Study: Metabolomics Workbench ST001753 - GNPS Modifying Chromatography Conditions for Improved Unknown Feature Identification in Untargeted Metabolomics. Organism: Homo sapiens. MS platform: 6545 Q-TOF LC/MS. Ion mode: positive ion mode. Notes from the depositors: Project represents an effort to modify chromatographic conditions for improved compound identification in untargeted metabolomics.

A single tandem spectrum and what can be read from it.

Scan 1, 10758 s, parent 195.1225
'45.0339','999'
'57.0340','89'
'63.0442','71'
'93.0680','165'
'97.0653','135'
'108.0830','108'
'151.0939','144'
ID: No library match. Formula candidates: C8H19O5+ 0.59. If right, neutral C8H18O5, [M+H]+. If C8H19O5+: main product ions: 97.0653 C6H9O+, 63.0442 C2H7O2+, 57.0340 C3H5O+, 45.0339 C2H5O+.
